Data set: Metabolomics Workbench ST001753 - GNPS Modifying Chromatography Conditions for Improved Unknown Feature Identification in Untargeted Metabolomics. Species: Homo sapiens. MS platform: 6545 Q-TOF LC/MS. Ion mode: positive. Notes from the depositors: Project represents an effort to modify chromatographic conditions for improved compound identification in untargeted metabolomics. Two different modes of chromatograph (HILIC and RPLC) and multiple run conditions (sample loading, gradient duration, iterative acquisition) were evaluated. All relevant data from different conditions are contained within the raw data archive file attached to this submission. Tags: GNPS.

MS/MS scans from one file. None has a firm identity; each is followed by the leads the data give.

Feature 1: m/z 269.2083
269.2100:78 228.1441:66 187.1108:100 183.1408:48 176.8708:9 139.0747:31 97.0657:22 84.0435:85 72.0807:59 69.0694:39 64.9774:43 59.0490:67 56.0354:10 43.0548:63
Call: By mass alone: 69.0694 C5H9+, 59.0490 C3H7O+, 43.0548 C3H7+.

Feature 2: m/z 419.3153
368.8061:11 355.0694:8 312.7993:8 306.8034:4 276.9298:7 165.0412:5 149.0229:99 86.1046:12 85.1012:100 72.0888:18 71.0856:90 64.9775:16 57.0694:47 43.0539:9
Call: Candidate ion formulas, none certain: C26H43O4+, score 0.78. The first would be C26H42O4 as [M+H]+. If C26H43O4+: fragment formulas: 149.0229 C8H5O3+, 85.1012 C6H13+, 71.0856 C5H11+, 57.0694 C4H9+, 43.0539 C3H7+.

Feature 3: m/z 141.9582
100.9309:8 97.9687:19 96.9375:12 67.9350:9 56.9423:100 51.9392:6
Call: Reads as inorganic or metal-containing ion.

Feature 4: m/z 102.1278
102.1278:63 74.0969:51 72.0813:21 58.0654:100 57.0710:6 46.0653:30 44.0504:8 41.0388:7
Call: [M+H]+ of C6H15N, probably Triethylamine, CCN(CC)CC. Likely class: Organonitrogen compounds.
Peaks: m/z 102.1278 precursor | m/z 74.0969 C4H12N+ loss of C2H4 | m/z 72.0813 C4H10N+ loss of C2H6 | m/z 58.0654 C3H8N+ loss of C3H8 | m/z 46.0653 C2H8N+ loss of C4H8 | m/z 41.0388 C3H5+ loss of C3H11N
Chance of each structure for C6H15N [M+H]+: Triethylamine, CCN(CC)CC: 0.80 | something else: 0.20

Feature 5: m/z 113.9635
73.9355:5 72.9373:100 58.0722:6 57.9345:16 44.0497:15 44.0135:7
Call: Reads as inorganic or metal-containing ion.

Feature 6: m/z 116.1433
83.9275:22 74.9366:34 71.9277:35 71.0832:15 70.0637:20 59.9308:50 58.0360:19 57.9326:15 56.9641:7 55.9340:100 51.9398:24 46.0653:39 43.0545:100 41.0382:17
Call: Ion C7H18N+, likely [M+H]+ of C7H17N; structure open. Some main peaks are unassigned, so the spectrum may be mixed.

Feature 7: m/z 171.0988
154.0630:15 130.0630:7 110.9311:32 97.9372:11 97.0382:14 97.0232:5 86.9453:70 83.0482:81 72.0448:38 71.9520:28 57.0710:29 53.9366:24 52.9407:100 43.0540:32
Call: By mass alone: 43.0540 C3H7+.

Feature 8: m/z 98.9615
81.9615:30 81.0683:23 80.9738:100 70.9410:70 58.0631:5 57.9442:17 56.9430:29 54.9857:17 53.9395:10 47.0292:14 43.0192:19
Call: Reads as inorganic or metal-containing ion.

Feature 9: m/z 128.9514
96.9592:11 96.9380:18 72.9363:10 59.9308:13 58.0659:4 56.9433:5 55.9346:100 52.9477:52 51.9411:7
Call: Reads as inorganic or metal-containing ion.

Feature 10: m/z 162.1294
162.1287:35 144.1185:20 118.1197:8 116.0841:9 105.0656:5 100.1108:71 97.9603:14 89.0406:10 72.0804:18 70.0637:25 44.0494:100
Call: Precursor loses H2O to 144.1185. By mass alone: 72.0804 C4H10N+, 44.0494 C2H6N+.

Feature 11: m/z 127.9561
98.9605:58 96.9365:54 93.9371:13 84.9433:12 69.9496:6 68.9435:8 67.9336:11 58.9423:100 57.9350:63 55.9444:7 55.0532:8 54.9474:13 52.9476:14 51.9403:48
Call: Reads as inorganic or metal-containing ion.

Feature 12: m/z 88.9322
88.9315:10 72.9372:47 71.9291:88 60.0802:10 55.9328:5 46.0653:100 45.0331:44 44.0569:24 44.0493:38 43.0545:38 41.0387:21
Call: Probably not a sample metabolite as such: iron adduct ion, FeHO2+.

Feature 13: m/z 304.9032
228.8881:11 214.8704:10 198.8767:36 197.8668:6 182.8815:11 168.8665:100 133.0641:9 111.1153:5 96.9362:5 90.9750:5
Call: Reads as inorganic or metal-containing ion.

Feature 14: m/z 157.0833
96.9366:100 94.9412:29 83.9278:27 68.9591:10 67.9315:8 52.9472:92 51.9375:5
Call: Reads as inorganic or metal-containing ion.

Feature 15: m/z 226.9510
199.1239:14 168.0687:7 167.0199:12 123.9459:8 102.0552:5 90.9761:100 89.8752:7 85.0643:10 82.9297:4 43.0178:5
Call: By mass alone: 43.0178 C2H3O+.

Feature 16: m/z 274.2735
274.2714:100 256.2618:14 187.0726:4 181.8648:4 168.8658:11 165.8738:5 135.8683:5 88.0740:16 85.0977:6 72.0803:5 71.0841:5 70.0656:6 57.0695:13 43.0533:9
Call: Precursor loses H2O to 256.2618. By mass alone: 72.0803 C4H10N+, 70.0656 C4H8N+, 57.0695 C4H9+. Often a marker: 70.0656 (proline immonium); isomers are possible.

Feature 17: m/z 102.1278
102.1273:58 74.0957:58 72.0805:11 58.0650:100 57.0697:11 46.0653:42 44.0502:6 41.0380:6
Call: [M+H]+ of C6H15N, probably Triethylamine, CCN(CC)CC. Likely class: Organonitrogen compounds.
Peaks: m/z 102.1273 precursor | m/z 74.0957 C4H12N+ loss of C2H4 | m/z 72.0805 C4H10N+ loss of C2H6 | m/z 58.0650 C3H8N+ loss of C3H8 | m/z 57.0697 C4H9+ loss of C2H7N | m/z 46.0653 C2H8N+ loss of C4H8 | m/z 44.0502 C2H6N+ loss of C4H10 | m/z 41.0380 C3H5+ loss of C3H11N
Chance of each structure for C6H15N [M+H]+: Triethylamine, CCN(CC)CC: 0.80 | something else: 0.20

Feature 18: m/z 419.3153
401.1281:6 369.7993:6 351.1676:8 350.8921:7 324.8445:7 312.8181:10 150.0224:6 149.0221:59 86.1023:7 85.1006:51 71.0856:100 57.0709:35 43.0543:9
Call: Tentative composition C26H43O4+. This spectrum alone may not be enough to confirm it.
Peaks: m/z 149.0221 C8H5O3+ | m/z 85.1006 C6H13+ | m/z 71.0856 C5H11+ | m/z 43.0543 C3H7+

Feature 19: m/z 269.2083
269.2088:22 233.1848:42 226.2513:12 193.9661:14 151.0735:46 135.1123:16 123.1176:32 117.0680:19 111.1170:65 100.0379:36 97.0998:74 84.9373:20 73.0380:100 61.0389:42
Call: By mass alone: 135.1123 C5H15N2O2+.

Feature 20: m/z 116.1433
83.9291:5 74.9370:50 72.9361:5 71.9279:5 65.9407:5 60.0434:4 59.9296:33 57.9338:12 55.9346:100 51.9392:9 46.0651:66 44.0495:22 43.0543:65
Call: Ion C7H18N+, likely [M+H]+ of C7H17N; structure open. Some main peaks are unassigned, so the spectrum may be mixed.

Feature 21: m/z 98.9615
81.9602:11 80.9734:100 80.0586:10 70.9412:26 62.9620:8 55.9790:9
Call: Reads as inorganic or metal-containing ion.

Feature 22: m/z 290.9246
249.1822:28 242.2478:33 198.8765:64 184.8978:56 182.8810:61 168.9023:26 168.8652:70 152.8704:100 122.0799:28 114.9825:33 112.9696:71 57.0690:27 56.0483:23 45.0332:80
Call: By mass alone: 45.0332 C2H5O+.

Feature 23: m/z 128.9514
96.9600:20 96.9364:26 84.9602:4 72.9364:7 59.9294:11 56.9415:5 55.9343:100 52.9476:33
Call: Reads as inorganic or metal-containing ion.

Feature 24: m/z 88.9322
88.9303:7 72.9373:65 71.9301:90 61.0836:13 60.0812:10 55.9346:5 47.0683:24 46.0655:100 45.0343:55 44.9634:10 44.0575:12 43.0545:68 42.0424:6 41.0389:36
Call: Probably not a sample metabolite as such: iron adduct ion, FeHO2+.

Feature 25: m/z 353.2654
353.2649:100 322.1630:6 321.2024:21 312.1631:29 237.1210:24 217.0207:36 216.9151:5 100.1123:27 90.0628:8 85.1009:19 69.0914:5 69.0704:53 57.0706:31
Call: By mass alone: 100.1123 C6H14N+, 85.1009 C6H13+, 69.0704 C5H9+.

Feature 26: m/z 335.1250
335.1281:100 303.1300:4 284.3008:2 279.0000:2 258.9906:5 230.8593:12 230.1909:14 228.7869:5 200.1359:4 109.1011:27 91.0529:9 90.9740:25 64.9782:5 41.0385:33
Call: By mass alone: 109.1011 C8H13+, 41.0385 C3H5+.

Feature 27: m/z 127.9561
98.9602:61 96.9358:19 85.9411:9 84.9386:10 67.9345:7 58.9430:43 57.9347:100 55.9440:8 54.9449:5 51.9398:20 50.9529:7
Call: Reads as inorganic or metal-containing ion.

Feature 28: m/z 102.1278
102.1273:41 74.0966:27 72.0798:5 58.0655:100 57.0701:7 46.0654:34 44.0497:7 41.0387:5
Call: [M+H]+ of C6H15N, probably Triethylamine, CCN(CC)CC. Likely class: Organonitrogen compounds.
Peaks: m/z 102.1273 precursor | m/z 74.0966 C4H12N+ loss of C2H4 | m/z 72.0798 C4H10N+ loss of C2H6 | m/z 58.0655 C3H8N+ loss of C3H8 | m/z 57.0701 C4H9+ loss of C2H7N | m/z 46.0654 C2H8N+ loss of C4H8 | m/z 44.0497 C2H6N+ loss of C4H10 | m/z 41.0387 C3H5+ loss of C3H11N
Chance of each structure for C6H15N [M+H]+: Triethylamine, CCN(CC)CC: 0.80 | something else: 0.20

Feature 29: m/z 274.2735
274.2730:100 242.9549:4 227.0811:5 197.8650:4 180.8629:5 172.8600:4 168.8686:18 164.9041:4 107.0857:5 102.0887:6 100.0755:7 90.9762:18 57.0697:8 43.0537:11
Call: Tentative composition C16H36NO2+.
